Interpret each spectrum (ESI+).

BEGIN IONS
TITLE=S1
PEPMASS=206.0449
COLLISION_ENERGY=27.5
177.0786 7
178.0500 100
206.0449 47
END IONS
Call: Likely xanthurenic acid, O=C(O)c1cc(O)c2cccc(O)c2n1 (C10H7NO4, [M+H]+). Class: Quinolines and derivatives. Confidence 0.71.
Chance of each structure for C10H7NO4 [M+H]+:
- xanthurenic acid, O=C(O)c1cc(O)c2cccc(O)c2n1, p=0.71
- 6-hydroxykynurenic acid, O=C(O)c1cc(=O)c2cc(O)ccc2[nH]1, p=0.04
- other, p=0.25
Peak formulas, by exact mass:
- 178.0500 C9H8NO3+ (loss of CO)
- 206.0449 C10H8NO4+ (precursor)

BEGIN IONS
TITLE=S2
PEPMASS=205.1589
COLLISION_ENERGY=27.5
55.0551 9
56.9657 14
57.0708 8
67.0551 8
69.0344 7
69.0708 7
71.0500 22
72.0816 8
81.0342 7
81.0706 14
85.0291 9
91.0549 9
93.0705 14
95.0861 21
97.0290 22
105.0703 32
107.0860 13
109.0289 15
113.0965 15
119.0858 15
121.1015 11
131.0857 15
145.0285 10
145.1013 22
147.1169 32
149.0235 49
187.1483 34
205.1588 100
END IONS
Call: Composition C14H21O+; not identified further. Confidence 1.00.
Peak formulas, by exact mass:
- 55.0551 C4H7+
- 57.0708 C4H9+
- 67.0551 C5H7+
- 69.0344 C4H5O+
- 69.0708 C5H9+
- 71.0500 C4H7O+
- 81.0342 C5H5O+
- 81.0706 C6H9+
- 91.0549 C7H7+
- 93.0705 C7H9+
- 95.0861 C7H11+
- 105.0703 C8H9+
- 107.0860 C8H11+ (loss of C6H10O)
- 113.0965 C7H13O+ (loss of C7H8)
- 119.0858 C9H11+ (loss of C5H10O)
- 121.1015 C9H13+ (loss of C5H8O)
- 131.0857 C10H11+ (loss of C4H10O)
- 145.1013 C11H13+ (loss of C3H8O)
- 147.1169 C11H15+ (loss of C3H6O)
- 187.1483 C14H19+ (loss of H2O)
- 205.1588 C14H21O+ (precursor)

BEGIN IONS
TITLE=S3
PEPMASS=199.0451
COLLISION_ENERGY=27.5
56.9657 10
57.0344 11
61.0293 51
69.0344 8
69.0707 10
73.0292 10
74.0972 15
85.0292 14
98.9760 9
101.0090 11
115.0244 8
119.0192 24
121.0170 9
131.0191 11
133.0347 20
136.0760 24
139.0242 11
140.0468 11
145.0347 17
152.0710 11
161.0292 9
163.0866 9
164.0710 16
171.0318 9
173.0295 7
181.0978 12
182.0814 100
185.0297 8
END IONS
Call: Neutral losses: C2H4O2 to 139.0242. By mass alone: 85.0292 C4H5O2+. No formula scored well. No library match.

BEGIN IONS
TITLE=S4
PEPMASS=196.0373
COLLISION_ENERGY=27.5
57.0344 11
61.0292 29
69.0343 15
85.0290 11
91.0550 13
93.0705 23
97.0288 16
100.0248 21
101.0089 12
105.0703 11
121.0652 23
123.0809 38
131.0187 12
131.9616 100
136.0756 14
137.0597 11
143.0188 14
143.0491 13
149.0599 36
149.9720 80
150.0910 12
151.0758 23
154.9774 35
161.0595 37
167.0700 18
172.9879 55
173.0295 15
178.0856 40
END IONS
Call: By mass alone: 97.0288 C5H5O2+, 85.0290 C4H5O2+. No formula scored well. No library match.

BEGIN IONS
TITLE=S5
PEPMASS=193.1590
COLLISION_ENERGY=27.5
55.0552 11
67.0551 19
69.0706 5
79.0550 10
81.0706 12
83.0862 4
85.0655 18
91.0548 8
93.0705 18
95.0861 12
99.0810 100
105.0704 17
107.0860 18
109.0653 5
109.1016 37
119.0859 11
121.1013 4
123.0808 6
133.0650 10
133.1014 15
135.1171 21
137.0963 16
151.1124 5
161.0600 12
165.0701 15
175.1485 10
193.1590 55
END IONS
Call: Ion C13H21O+, likely [M+H]+ of C13H20O; structure open. Confidence 0.75.
Chance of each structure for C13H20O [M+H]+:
- Ionone, CC(=O)C=CC1C(C)=CCCC1(C)C, p=0.13
- pseudoionone, CC(=O)C=CC=C(C)CCC=C(C)C, p=0.13
- Edulan II, CC1CC=C2C(C)(C)CC=CC2(C)O1, p=0.03
- other, p=0.71
Peak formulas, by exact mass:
- 55.0552 C4H7+
- 67.0551 C5H7+
- 69.0706 C5H9+
- 79.0550 C6H7+
- 81.0706 C6H9+
- 83.0862 C6H11+
- 85.0655 C5H9O+
- 91.0548 C7H7+
- 93.0705 C7H9+
- 95.0861 C7H11+ (loss of C6H10O)
- 99.0810 C6H11O+ (loss of C7H10)
- 105.0704 C8H9+ (loss of C5H12O)
- 107.0860 C8H11+ (loss of C5H10O)
- 109.0653 C7H9O+ (loss of C6H12)
- 109.1016 C8H13+ (loss of C5H8O)
- 119.0859 C9H11+ (loss of C4H10O)
- 121.1013 C9H13+ (loss of C4H8O)
- 123.0808 C8H11O+ (loss of C5H10)
- 133.1014 C10H13+ (loss of C3H8O)
- 135.1171 C10H15+ (loss of C3H6O)
- 137.0963 C9H13O+ (loss of C4H8)
- 151.1124 C10H15O+ (loss of C3H6)
- 175.1485 C13H19+ (loss of H2O)
- 193.1590 C13H21O+ (precursor)

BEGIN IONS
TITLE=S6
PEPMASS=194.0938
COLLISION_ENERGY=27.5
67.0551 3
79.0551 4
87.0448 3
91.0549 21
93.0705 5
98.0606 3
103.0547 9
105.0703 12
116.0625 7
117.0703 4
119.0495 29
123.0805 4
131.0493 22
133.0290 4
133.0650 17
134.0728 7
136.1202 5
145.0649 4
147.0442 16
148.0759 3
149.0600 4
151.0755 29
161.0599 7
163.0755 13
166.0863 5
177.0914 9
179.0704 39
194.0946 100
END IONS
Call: Probably not a sample metabolite as such: calcium adduct ion, CaC5H18N2O3+. Confidence 0.54.

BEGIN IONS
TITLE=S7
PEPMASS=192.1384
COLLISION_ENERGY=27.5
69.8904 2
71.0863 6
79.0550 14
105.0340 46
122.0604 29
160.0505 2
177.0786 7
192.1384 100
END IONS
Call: Ion formula probably C12H18NO+. The call may need more than this one scan. Confidence 0.75.
Chance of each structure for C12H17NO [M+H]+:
- DEET, CCN(CC)C(=O)c1cccc(C)c1, p=0.40
- other, p=0.60
Peak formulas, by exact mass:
- 71.0863 C5H11+
- 79.0550 C6H7+
- 105.0340 C7H5O+ (loss of C5H13N)
- 122.0604 C7H8NO+ (loss of C5H10)
- 192.1384 C12H18NO+ (precursor)

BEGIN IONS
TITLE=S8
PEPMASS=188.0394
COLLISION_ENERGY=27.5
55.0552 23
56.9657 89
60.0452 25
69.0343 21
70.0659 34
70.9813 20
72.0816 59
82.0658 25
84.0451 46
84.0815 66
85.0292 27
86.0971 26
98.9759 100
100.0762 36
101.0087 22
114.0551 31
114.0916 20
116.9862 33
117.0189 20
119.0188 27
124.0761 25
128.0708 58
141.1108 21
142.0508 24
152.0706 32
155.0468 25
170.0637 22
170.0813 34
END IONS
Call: By mass alone: 128.0708 C6H10NO2+, 124.0761 C7H10NO+, 114.0551 C5H8NO2+, 100.0762 C5H10NO+, 84.0815 C5H10N+, 84.0451 C4H6NO+, 82.0658 C5H8N+. Often a marker: 84.0815 (lysine or pipecolate immonium), 84.0451 (glutamate or glutamine fragment); isomers are possible. No formula scored well. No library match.

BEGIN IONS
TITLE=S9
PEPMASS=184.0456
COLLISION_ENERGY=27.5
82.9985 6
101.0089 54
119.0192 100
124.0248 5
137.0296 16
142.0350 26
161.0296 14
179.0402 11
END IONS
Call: Probably not a sample metabolite as such: magnesium adduct ion, MgC6H10NO4+. Confidence 0.63.

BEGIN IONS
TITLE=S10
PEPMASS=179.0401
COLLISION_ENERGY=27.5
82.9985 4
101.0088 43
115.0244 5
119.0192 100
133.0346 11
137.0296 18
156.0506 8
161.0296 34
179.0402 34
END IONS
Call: Neutral losses: H2O to 161.0296, C2H2O to 137.0296, CH2O2 to 133.0346, C2H4O2 to 119.0192. No formula scored well. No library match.

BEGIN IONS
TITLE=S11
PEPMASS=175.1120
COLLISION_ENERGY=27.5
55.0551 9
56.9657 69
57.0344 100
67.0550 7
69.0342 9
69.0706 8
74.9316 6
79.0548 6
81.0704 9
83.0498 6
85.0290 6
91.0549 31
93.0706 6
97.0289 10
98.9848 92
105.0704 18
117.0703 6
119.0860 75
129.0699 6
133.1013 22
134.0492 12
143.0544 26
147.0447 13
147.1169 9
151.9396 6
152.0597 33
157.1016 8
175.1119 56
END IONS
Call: Ion formula probably C12H15O+. The call may need more than this one scan.

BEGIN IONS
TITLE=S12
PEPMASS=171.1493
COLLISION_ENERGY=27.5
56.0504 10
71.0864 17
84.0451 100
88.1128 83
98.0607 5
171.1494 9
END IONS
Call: Ion C9H19N2O+, likely [M+H]+ of C9H18N2O; structure open. Confidence 0.86.
Peak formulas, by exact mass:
- 56.0504 C3H6N+
- 71.0864 C5H11+
- 84.0451 C4H6NO+ (loss of C5H13N)
- 88.1128 C5H14N+ (loss of C4H5NO)
- 98.0607 C5H8NO+ (loss of C4H11N)
- 171.1494 C9H19N2O+ (precursor)

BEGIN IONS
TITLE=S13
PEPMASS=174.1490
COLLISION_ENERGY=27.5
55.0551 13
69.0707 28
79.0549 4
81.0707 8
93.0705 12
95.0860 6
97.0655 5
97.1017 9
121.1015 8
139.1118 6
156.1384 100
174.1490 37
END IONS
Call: [M+H]+ of C9H19NO2; best candidate, uncertain: 9-aminononanoic acid, NCCCCCCCCC(=O)O. Confidence 0.67.
Chance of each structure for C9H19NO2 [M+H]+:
- 9-aminononanoic acid, NCCCCCCCCC(=O)O, p=0.67
- other, p=0.33
Peak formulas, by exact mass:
- 55.0551 C4H7+
- 69.0707 C5H9+
- 79.0549 C6H7+ (loss of C3H13NO2)
- 81.0707 C6H9+ (loss of C3H11NO2)
- 93.0705 C7H9+ (loss of C2H11NO2)
- 95.0860 C7H11+ (loss of C2H9NO2)
- 97.0655 C6H9O+ (loss of C3H11NO)
- 97.1017 C7H13+ (loss of C2H7NO2)
- 121.1015 C9H13+ (loss of 2 H2O + NH3)
- 139.1118 C9H15O+ (loss of H2O + NH3)
- 156.1384 C9H18NO+ (loss of H2O)
- 174.1490 C9H20NO2+ (precursor)

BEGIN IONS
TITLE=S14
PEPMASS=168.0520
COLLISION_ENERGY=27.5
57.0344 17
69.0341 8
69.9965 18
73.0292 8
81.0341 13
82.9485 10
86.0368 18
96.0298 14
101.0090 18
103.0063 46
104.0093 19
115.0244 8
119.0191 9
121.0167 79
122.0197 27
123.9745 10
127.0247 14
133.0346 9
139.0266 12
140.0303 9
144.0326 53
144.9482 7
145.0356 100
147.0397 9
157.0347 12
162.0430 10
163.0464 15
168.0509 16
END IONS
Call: No formula scored well. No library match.

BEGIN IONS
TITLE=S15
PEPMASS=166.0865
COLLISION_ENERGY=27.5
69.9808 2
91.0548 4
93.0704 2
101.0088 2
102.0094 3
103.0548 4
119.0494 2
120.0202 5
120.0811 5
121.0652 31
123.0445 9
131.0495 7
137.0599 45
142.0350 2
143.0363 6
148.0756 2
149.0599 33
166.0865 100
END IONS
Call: [M+H]+ of C9H11NO2; best candidate, uncertain: Norsalsolinol, Oc1cc2c(cc1O)CNCC2. Class: Tetrahydroisoquinolines. Confidence 0.59.
Chance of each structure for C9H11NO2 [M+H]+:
- Norsalsolinol, Oc1cc2c(cc1O)CNCC2, p=0.59
- 5-methyl-2,3-dihydro-1H-isoindole-4,6-diol, Cc1c(O)cc2c(c1O)CNC2, p=0.07
- 3-(azetidin-3-yl)benzene-1,2-diol, Oc1cccc(C2CNC2)c1O, p=0.07
- 1,2,3,4-tetrahydroisoquinoline-7,8-diol, Oc1ccc2c(c1O)CNCC2, p=0.04
- other, p=0.23
Peak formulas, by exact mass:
- 91.0548 C7H7+ (loss of C2H5NO2)
- 93.0704 C7H9+ (loss of C2H3NO2)
- 103.0548 C8H7+ (loss of CH5NO2)
- 119.0494 C8H7O+ (loss of CH5NO)
- 120.0202 C7H4O2+•
- 120.0811 C8H10N+ (loss of CH2O2)
- 121.0652 C8H9O+ (loss of CH3NO)
- 123.0445 C7H7O2+ (loss of C2H5N)
- 131.0495 C9H7O+ (loss of H2O + NH3)
- 137.0599 C8H9O2+ (loss of CH3N)
- 148.0756 C9H10NO+ (loss of H2O)
- 149.0599 C9H9O2+ (loss of NH3)
- 166.0865 C9H12NO2+ (precursor)

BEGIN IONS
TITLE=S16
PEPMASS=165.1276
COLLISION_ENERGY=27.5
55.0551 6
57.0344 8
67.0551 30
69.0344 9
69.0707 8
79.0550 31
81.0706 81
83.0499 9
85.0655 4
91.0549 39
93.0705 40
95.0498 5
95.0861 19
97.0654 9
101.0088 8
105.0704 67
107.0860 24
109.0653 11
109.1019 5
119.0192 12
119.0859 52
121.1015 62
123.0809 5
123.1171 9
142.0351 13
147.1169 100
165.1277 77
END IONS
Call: Ion C11H17O+, likely [M+H]+ of C11H16O; structure open. Class: Organooxygen compounds. Confidence 0.81.
Chance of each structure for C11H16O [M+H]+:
- bicyclo[5.3.1]undec-7-en-2-one, O=C1CCCCC2=CCCC1C2, p=0.10
- other, p=0.90
Peak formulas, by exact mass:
- 55.0551 C4H7+
- 57.0344 C3H5O+
- 67.0551 C5H7+ (loss of C6H10O)
- 69.0344 C4H5O+ (loss of C7H12)
- 69.0707 C5H9+ (loss of C6H8O)
- 79.0550 C6H7+ (loss of C5H10O)
- 81.0706 C6H9+ (loss of C5H8O)
- 83.0499 C5H7O+ (loss of C6H10)
- 85.0655 C5H9O+ (loss of C6H8)
- 91.0549 C7H7+ (loss of C4H10O)
- 93.0705 C7H9+ (loss of C4H8O)
- 95.0498 C6H7O+ (loss of C5H10)
- 95.0861 C7H11+ (loss of C4H6O)
- 97.0654 C6H9O+ (loss of C5H8)
- 105.0704 C8H9+ (loss of C3H8O)
- 107.0860 C8H11+ (loss of C3H6O)
- 109.0653 C7H9O+ (loss of C4H8)
- 109.1019 C8H13+ (loss of C3H4O)
- 119.0859 C9H11+ (loss of C2H6O)
- 121.1015 C9H13+ (loss of C2H4O)
- 123.0809 C8H11O+ (loss of C3H6)
- 123.1171 C9H15+ (loss of C2H2O)
- 147.1169 C11H15+ (loss of H2O)
- 165.1277 C11H17O+ (precursor)

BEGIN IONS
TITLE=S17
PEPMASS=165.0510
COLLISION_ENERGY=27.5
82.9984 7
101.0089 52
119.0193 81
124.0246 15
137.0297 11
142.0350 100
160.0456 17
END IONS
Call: Probably not a sample metabolite as such: magnesium adduct ion, MgC6H9N2O2+. Confidence 0.94.

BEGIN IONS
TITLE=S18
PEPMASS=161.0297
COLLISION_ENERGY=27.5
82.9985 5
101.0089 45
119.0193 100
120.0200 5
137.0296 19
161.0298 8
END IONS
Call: Probably not a sample metabolite as such: magnesium adduct ion, MgC4H9O5+. Confidence 0.83.

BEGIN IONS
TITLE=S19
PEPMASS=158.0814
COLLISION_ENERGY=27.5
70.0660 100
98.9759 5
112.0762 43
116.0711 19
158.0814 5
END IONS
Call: Likely N-acetylproline, CC(=O)N1CCCC1C(=O)O (C7H11NO3, [M+H]+). Class: Carboxylic acids and derivatives. Confidence 0.81.
Chance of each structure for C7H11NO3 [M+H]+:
- N-acetylproline, CC(=O)N1CCCC1C(=O)O, p=0.81
- other, p=0.19
Peak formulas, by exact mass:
- 70.0660 C4H8N+ pyrrolinium (proline/pyrrolidine immonium)
- 112.0762 C6H10NO+ (loss of CH2O2)
- 116.0711 C5H10NO2+ (loss of C2H2O)
- 158.0814 C7H12NO3+ (precursor)

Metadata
Organism listed for the study: Erythrina variegata
Acquired on: Q Exactive
Data set: Reference metabolome of Erythrina variegata, several tissues, redundant spectra removed
